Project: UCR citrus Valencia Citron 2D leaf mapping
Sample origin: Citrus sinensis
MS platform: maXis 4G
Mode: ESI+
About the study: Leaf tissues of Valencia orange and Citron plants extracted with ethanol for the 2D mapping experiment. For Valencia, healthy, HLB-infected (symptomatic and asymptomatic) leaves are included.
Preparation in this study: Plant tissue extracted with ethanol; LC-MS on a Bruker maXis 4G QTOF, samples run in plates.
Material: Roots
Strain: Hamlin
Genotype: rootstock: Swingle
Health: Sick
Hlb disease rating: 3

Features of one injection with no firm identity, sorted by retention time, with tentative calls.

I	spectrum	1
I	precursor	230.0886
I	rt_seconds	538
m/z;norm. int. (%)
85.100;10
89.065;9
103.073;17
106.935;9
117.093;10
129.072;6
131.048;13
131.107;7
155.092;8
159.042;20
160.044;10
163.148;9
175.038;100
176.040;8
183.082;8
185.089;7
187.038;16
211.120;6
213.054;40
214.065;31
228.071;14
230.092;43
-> Ion C14H13O3+, likely [M+H]+ of C14H12O3; structure open. The selected precursor is its M+1 isotope peak.

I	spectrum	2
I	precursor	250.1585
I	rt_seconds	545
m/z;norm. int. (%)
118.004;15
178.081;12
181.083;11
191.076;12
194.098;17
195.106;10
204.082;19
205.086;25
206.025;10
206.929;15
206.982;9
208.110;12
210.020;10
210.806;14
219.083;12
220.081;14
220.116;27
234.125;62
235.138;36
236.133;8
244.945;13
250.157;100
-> Tentative composition C18H20N+. Some main peaks are unassigned, so the spectrum may be mixed.

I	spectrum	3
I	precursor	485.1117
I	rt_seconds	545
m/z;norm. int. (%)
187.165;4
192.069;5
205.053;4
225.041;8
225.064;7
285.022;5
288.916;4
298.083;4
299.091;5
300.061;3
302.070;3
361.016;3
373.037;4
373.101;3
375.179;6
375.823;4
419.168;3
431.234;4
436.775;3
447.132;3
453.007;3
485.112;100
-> Tentative composition C23H21F3N2NaO3S+. Another ion of the same compound would help confirm this.
Peak formulas, by exact mass: 485.112 C23H21F3N2NaO3S+ (precursor); 361.016 C18H8F3O3S+ (C5H13N2Na lost); 192.069 C7H14NO3S+

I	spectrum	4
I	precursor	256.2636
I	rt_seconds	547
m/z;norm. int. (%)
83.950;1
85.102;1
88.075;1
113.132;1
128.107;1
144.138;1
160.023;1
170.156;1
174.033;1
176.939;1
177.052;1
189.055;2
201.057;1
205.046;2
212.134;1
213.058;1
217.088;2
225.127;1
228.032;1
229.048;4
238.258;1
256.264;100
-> Tentative composition C16H34NO+.

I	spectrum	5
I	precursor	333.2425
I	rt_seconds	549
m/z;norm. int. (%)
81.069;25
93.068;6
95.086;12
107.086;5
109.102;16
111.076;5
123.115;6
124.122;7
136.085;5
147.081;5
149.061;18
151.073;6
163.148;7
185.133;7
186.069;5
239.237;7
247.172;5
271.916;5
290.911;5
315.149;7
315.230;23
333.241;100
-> Composition C21H33O3+; not identified further.

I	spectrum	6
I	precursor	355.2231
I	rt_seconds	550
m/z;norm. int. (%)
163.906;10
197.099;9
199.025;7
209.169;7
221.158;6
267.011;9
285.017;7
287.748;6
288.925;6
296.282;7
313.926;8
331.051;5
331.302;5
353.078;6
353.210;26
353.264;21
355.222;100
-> Tentative composition C21H32NaO3+. Another ion of the same compound would help confirm this.

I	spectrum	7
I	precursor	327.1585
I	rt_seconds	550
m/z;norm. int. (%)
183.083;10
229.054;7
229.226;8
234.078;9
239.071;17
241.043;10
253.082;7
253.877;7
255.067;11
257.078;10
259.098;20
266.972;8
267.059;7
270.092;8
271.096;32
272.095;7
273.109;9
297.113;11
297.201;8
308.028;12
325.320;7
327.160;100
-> Ion C20H23O4+, likely [M+H]+ of C20H22O4; structure open.

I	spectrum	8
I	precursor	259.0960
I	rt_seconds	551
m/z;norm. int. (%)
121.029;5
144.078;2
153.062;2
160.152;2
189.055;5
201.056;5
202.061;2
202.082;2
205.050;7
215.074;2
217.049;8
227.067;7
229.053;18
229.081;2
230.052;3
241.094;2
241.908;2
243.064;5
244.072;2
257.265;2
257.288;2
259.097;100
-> Composition C15H15O4+; not identified further. A better scan would help confirm this.

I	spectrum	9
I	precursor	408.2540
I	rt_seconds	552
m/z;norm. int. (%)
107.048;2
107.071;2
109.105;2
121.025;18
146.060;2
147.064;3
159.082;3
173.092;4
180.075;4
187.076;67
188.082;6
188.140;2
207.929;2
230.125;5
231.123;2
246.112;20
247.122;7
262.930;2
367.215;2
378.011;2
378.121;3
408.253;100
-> Tentative composition C26H34NO3+. A better scan would help confirm this.
Peak formulas, by exact mass: 408.253 C26H34NO3+ (precursor); 246.112 C14H16NO3+ (C12H18 lost); 187.076 C12H11O2+

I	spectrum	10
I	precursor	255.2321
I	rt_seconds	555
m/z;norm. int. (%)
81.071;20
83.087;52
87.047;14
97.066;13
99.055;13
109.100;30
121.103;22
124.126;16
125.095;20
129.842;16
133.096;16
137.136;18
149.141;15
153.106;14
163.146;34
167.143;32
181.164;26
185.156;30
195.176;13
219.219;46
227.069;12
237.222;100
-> Composition C16H31O2+; not identified further.

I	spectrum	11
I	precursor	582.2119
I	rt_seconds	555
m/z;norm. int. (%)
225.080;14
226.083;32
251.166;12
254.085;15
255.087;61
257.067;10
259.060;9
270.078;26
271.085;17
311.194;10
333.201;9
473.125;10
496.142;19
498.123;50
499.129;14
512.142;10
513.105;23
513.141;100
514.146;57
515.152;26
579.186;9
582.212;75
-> Tentative composition C34H32NO8+.
Peak formulas, by exact mass: 582.212 C34H32NO8+ (precursor); 514.146 C29H24NO8+ (C5H8 lost); 496.142 C29H22NO7+ (C5H10O lost); 473.125 C27H21O8+ (C7H11N lost); 270.078 C15H12NO4+; 259.060 C14H11O5+; 257.067 C11H13O7+; 255.087 C12H15O6+; 254.085 C8H16NO8+

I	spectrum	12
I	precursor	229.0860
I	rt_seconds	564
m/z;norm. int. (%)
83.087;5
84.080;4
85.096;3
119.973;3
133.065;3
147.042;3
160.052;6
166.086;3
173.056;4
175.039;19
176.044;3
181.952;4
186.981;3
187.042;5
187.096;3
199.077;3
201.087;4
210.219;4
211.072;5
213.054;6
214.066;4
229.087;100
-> Small ions: 84.080 C5H10N+, 83.087 C6H11+. Commonly read as 84.080 (lysine or pipecolate immonium), though other structures fit.

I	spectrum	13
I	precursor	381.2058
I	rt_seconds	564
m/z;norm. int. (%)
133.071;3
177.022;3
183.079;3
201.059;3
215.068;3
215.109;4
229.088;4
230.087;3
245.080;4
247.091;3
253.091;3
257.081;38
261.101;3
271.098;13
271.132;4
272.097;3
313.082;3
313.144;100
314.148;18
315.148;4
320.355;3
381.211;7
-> Ion C24H29O4+, likely [M+H]+ of C24H28O4; structure open. Class: Coumarins and derivatives.
Peak formulas, by exact mass: 313.144 C19H21O4+ (C5H8 lost); 271.132 C17H19O3+ (C7H10O lost); 271.098 C16H15O4+ (C8H14 lost); 257.081 C15H13O4+ (C9H16 lost); 245.080 C14H13O4+ (C10H16 lost)
Structure candidates for C24H28O4 [M+H]+, most likely first: Ponfolin, C=CC(C)(C)Oc1c2c(c(C(C)(C)C=C)c3oc(=O)ccc13)OC(C)(C)C=C2 48%; Clausarin, C=CC(C)(C)c1cc2c(O)c3c(c(C(C)(C)C=C)c2oc1=O)OC(C)(C)C=C3 6%; something else 46%

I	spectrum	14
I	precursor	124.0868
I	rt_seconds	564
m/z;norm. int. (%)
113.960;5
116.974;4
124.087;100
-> Tentative composition C6H10N3+. A better scan would help confirm this.

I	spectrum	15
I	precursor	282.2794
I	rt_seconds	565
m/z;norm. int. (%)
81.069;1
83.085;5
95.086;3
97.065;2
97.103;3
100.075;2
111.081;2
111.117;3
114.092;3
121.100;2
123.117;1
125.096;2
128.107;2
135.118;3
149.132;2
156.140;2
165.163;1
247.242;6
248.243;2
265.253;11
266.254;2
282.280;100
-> Tentatively the lipid FA 18:1 amide (C18H35NO, [M+H]+).
Peak formulas, by exact mass: 282.280 C18H36NO+ (precursor); 265.253 C18H33O+ (NH3 lost); 247.242 C18H31+ (H2O + NH3 lost); 165.163 C12H21+ (C6H15NO lost); 156.140 C9H18NO+ (C9H18 lost); 149.132 C11H17+ (C7H19NO lost); 128.107 C7H14NO+ (C11H22 lost); 125.096 C8H13O+ (C10H23N lost); 123.117 C9H15+ (C9H21NO lost); 121.100 C9H13+ (C9H23NO lost); 114.092 C6H12NO+ (C12H24 lost); 111.117 C8H15+ (C10H21NO lost); 111.081 C7H11O+ (C11H25N lost); 100.075 C5H10NO+ (C13H26 lost); 97.103 C7H13+ (C11H23NO lost); 97.065 C6H9O+ (C12H27N lost); 95.086 C7H11+ (C11H25NO lost); 83.085 C6H11+ (C12H25NO lost); 81.069 C6H9+

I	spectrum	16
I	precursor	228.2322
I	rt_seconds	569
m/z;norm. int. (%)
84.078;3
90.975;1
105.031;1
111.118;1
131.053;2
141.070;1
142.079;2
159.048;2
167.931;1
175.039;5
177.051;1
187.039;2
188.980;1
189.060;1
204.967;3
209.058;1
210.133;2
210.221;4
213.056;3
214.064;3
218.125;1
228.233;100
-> Tentative composition C14H30NO+.

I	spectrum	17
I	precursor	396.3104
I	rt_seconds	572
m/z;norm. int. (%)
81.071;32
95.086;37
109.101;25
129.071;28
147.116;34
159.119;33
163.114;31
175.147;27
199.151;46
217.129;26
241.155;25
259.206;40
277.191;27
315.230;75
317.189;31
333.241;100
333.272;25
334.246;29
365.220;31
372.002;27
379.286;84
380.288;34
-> Tentative composition C23H42NO4+. Some main peaks are unassigned, so the spectrum may be mixed.

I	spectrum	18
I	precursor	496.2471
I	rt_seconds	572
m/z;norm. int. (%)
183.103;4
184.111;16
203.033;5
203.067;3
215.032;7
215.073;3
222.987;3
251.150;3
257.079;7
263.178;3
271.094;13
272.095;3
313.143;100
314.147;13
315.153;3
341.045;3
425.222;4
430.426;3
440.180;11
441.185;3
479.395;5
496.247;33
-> Tentative composition C32H34NO4+.
Peak formulas, by exact mass: 496.247 C32H34NO4+ (precursor); 313.143 C19H21O4+ (C13H13N lost); 271.094 C16H15O4+; 257.079 C15H13O4+; 215.032 C12H7O4+; 203.033 C11H7O4+; 184.111 C13H14N+

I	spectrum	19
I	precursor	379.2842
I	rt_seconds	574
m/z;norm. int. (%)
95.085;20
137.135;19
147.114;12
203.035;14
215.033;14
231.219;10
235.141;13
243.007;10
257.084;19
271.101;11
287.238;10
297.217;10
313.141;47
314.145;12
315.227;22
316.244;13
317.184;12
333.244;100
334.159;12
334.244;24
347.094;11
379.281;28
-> Tentative composition C23H39O4+. Some main peaks are unassigned, so the spectrum may be mixed.

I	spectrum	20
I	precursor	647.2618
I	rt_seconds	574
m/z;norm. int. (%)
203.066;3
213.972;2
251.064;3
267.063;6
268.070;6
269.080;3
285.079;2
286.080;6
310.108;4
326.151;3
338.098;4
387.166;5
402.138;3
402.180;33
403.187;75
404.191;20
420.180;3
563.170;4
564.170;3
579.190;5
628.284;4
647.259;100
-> Tentative composition C38H40NaO8+. Another ion of the same compound would help confirm this.
Peak formulas, by exact mass: 647.259 C38H40NaO8+ (precursor); 563.170 C32H28NaO8+ (C6H12 lost)

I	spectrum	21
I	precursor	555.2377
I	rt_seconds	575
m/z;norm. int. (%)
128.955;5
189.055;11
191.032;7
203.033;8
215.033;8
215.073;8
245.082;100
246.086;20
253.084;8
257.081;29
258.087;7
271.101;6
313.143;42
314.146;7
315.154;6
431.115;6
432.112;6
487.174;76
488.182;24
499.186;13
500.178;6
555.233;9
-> Ion C34H35O7+, likely [M+H]+ of C34H34O7; structure open.
Peak formulas, by exact mass: 555.233 C34H35O7+ (precursor); 487.174 C29H27O7+ (C5H8 lost); 431.115 C25H19O7+ (C9H16 lost); 313.143 C19H21O4+; 257.081 C15H13O4+; 253.084 C16H13O3+; 245.082 C14H13O4+; 215.033 C12H7O4+; 203.033 C11H7O4+; 189.055 C11H9O3+

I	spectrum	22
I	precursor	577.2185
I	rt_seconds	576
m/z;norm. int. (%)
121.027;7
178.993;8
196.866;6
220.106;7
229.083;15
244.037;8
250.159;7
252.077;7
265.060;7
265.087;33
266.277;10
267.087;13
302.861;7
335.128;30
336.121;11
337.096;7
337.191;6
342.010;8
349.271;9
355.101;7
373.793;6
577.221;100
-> Ion C34H34NaO7+, likely [M+Na]+ of C34H34O7; structure open. A better scan would help confirm this.
Peak formulas, by exact mass: 577.221 C34H34NaO7+ (precursor); 267.087 C13H15O6+; 265.087 C17H13O3+; 265.060 C18H10NaO+; 229.083 C12H14NaO3+; 121.027 C5H6NaO2+
Structure candidates for C34H34O7 [M+Na]+, most likely first: C=CC(C)(C)c1c2c3c(c4ccc(=O)oc14)OC(C)(C=Cc1c(OC)ccc4ccc(=O)oc14)CC3CC(C)(C)O2 11%; C=CC(C)(C)c1c2c3c(c4ccc(=O)oc14)OC(C)(C=Cc1cc4ccc(=O)oc4cc1OC)CC3CC(C)(C)O2 (in silico) 6%; something else 83%
